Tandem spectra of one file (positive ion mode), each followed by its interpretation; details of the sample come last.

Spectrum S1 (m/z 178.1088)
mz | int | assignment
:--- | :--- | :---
119.049 | 999 | 
178.108 | 770 | C8H12N5+ (precursor)
91.055 | 698 | 
136.087 | 678 | C7H10N3+ (loss of CH2N2)
137.082 | 514 | C6H9N4+ (loss of C2H3N)
58.066 | 438 | C3H8N+
110.071 | 415 | C5H8N3+ (loss of C3H4N2)
95.061 | 315 | C5H7N2+ (loss of C3H5N3)
88.022 | 251 | 
96.056 | 221 | C4H6N3+ (loss of C4H6N2)
161.082 | 215 | C8H9N4+ (loss of NH3)
109.076 | 128 | C6H9N2+ (loss of C2H3N3)
112.087 | 122 | C5H10N3+ (loss of C3H2N2)
135.066 | 109 | C6H7N4+ (loss of C2H5N)
68.050 | 107 | C4H6N+
136.075 | 91 | 
83.061 | 90 | C4H7N2+ (loss of C4H5N3)
111.092 | 86 | C6H11N2+ (loss of C2HN3)
What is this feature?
The ion is C8H12N5+. tR 9.9 min.

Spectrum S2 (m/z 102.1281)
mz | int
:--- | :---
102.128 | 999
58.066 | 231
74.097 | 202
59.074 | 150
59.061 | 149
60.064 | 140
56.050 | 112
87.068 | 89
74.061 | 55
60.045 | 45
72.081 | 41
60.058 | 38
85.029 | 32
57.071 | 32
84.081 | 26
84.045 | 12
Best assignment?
Tentatively Triethylamine, CCN(CC)CC (C6H15N, [M+H]+). tR 9.9 min.

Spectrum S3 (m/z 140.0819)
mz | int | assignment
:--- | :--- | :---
98.072 | 999 | C4H8N3+ (loss of C2H2O)
140.082 | 531 | C6H10N3O+ (precursor)
122.071 | 520 | C6H8N3+ (loss of H2O)
116.972 | 512 | 
99.056 | 253 | C4H7N2O+ (loss of C2H3N)
58.029 | 246 | C2H4NO+ (loss of C4H6N2)
57.936 | 199 | 
57.045 | 105 | C2H5N2+ (loss of C4H5NO)
98.962 | 77 | 
71.061 | 64 | C3H7N2+ (loss of C3H3NO)
95.061 | 56 | C5H7N2+ (loss of CH3NO)
56.050 | 55 | C3H6N+ (loss of C3H4N2O)
82.066 | 45 | C5H8N+ (loss of CH2N2O)
Which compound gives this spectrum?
C6H10N3O+; most likely C6H9N3O as [M+H]+. No structure assigned. tR 9.9 min.

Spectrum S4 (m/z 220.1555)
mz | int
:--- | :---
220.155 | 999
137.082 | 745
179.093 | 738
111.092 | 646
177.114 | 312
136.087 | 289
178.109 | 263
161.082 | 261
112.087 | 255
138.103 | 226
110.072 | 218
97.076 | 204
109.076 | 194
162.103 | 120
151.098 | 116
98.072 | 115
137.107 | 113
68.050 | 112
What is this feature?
Precursor loses C3H6 to 178.109, C3H9N to 161.082. Fragments with one fitting formula: 162.103 C9H12N3+, 138.103 C7H12N3+, 137.107 C8H13N2+, 136.087 C7H10N3+, 112.087 C5H10N3+, 111.092 C6H11N2+, 110.072 C5H8N3+, 109.076 C6H9N2+, 97.076 C5H9N2+. Commonly read as 110.072 (histidine immonium), though other structures fit. No confident formula. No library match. tR 9.9 min.

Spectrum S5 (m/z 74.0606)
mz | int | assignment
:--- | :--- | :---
74.061 | 999 | C3H8NO+ (precursor)
56.050 | 205 | C3H6N+ (loss of H2O)
57.071 | 18 | 
57.034 | 17 | C3H5O+ (loss of NH3)
What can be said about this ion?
Tentative composition C3H8NO+. tR 9.9 min.
Structure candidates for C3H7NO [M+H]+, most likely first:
2-aminoprop-2-en-1-ol, C=C(N)CO, p=0.15
N-Methylacetamide, CNC(C)=O, p=0.11
Propanamide, CCC(N)=O, p=0.09
3-aminoprop-2-en-1-ol, NC=CCO, p=0.08
Aminoacetone, CC(=O)CN, p=0.07
other, p=0.50

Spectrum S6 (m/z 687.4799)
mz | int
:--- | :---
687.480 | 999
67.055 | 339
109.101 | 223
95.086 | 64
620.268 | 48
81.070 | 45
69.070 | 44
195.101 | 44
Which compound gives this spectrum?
Fragments with one fitting formula: 109.101 C8H13+, 95.086 C7H11+, 81.070 C6H9+, 69.070 C5H9+, 67.055 C5H7+. No confident formula. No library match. tR 10.0 min.

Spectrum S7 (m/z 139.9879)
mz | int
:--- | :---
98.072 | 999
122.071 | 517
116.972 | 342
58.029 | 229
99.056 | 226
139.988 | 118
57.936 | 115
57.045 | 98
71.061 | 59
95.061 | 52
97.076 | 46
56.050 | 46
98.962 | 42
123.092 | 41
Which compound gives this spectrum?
No confident formula. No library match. tR 10.0 min.

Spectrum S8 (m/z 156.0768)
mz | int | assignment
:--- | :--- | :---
110.072 | 999 | C5H8N3+ (loss of CH2O2)
156.077 | 824 | C6H10N3O2+ (precursor)
69.045 | 484 | C3H5N2+ (loss of C3H5NO2)
98.097 | 313 | 
98.048 | 301 | 
58.066 | 227 | C3H8N+ (loss of C3H2N2O2)
139.074 | 223 | C6H9N3O+•
97.076 | 158 | C5H9N2+ (loss of CHNO2)
111.092 | 137 | 
70.066 | 130 | C4H8N+ (loss of C2H2N2O2)
113.107 | 123 | 
114.067 | 117 | C4H8N3O+ (loss of C2H2O)
139.123 | 114 | 
112.087 | 100 | C5H10N3+ (loss of CO2)
72.081 | 96 | C4H10N+ (loss of C2N2O2)
141.053 | 94 | 
56.050 | 82 | C3H6N+
59.061 | 80 | C2H7N2+ (loss of C4H3NO2)
Best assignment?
C6H10N3O2+; most likely C6H9N3O2 as [M+H]+. No structure assigned. tR 10.0 min.
Structure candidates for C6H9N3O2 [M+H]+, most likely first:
histidine, NC(Cc1c[nH]cn1)C(=O)O, p=0.43
other, p=0.57

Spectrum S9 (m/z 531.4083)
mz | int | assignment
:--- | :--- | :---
105.001 | 999 | C3H5O2S+
57.071 | 322 | C4H9+
73.029 | 218 | C3H5O2+
71.086 | 200 | C5H11+
85.102 | 136 | C6H13+
77.006 | 103 | C2H5OS+
345.209 | 93 | 
97.102 | 71 | C7H13+
55.019 | 59 | C3H3O+
123.011 | 53 | C3H7O3S+
69.071 | 52 | C5H9+
111.117 | 50 | C8H15+
58.996 | 49 | C2H3S+
83.086 | 47 | C6H11+
What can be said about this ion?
Likely CCCCCCCCCCCCOC(=O)CCSCCC(=O)OCCCCCCC(O)CCCCC or a close isomer (C30H58O5S, [M+H]+). Likely class: Carboxylic acids and derivatives. tR 10.0 min.
Structure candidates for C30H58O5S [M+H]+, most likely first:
Didodecyl 3,3'-sulphinylbispropionate, CCCCCCCCCCCCOC(=O)CC[S+]([O-])CCC(=O)OCCCCCCCCCCCC, p=0.30
CCCCCCCCCCCCOC(=O)CCSCCC(=O)OCCCCCCC(O)CCCCC, p=0.05
CCCCCCCCCCCCOC(=O)CCSCC(O)C(=O)OCCCCCCCCCCCC, p=0.04
CC(C)CCCCCCCCCOC(=O)CC[S+]([O-])CCC(=O)OCCCCCCCCCC(C)C (in silico), p=0.03
CCCCCCCCCCCCOC(=O)CCSCCC(=O)OCCCCCCCCCCCCO (in silico), p=0.03
other, p=0.55

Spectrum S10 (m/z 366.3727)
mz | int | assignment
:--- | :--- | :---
366.372 | 999 | C24H48NO+ (precursor)
69.070 | 485 | C5H9+
57.071 | 353 | C4H9+
349.347 | 344 | C24H45O+ (loss of NH3)
83.086 | 342 | C6H11+
55.055 | 314 | C4H7+
97.102 | 312 | C7H13+
81.070 | 221 | C6H9+
71.086 | 209 | C5H11+
331.335 | 154 | 
111.117 | 146 | C8H15+
93.070 | 141 | C7H9+
95.086 | 140 | C7H11+
67.055 | 133 | C5H7+
135.117 | 126 | C10H15+
121.101 | 124 | C9H13+
109.101 | 117 | C8H13+
100.076 | 71 | C5H10NO+
Which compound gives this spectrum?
C24H48NO+; most likely C24H47NO as [M+H]+. No structure assigned. Likely class: Fatty Acyls. tR 10.0 min.

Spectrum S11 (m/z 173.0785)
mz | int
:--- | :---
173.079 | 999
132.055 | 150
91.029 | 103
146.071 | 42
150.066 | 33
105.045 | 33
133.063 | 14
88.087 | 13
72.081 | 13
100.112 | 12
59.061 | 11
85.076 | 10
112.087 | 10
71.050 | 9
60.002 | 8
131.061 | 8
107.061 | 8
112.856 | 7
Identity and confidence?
Fragments with one fitting formula: 112.087 C5H10N3+, 105.045 C6H5N2+, 91.029 C5H3N2+. No confident formula. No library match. tR 10.1 min.

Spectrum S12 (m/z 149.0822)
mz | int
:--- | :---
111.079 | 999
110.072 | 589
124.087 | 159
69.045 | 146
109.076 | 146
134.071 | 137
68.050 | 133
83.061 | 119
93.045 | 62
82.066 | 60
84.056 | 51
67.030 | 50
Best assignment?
Tentative composition C7H9N4+. tR 10.1 min.

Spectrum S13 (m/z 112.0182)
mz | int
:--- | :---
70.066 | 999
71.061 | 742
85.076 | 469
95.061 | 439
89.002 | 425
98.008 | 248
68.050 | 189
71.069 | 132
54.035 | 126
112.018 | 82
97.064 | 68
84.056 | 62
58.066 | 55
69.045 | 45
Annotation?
No confident formula. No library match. tR 10.1 min.

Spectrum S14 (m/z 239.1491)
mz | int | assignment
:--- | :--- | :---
89.060 | 999 | C4H9O2+
133.086 | 406 | C6H13O3+
239.148 | 123 | C10H23O6+ (precursor)
151.096 | 43 | C6H15O4+ (loss of C4H8O2)
90.977 | 42 | 
Which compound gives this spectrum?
Likely pentaethylene glycol, OCCOCCOCCOCCOCCO (C10H22O6, [M+H]+). Likely class: Organooxygen compounds. tR 10.1 min.
Structure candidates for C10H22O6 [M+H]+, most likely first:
pentaethylene glycol, OCCOCCOCCOCCOCCO, p=0.89
other, p=0.11

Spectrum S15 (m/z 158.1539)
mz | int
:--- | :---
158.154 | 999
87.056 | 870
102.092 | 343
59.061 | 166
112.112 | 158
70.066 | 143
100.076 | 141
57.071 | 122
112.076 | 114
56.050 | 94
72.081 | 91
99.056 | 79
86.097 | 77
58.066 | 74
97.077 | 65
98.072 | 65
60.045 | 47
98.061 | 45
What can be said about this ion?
C9H20NO+; most likely C9H19NO as [M+H]+. No structure assigned. tR 10.1 min.

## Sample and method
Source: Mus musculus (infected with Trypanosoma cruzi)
Mass spectrometer: Q Exactive
Health: acute Chagas disease
Method: polar C18, positive mode, Q Exactive
Material: blood plasma
Treatment: carnitine
Latitude and longitude as deposited: 35.19 N, 97.44 W
Extract: methanol (100%)
Data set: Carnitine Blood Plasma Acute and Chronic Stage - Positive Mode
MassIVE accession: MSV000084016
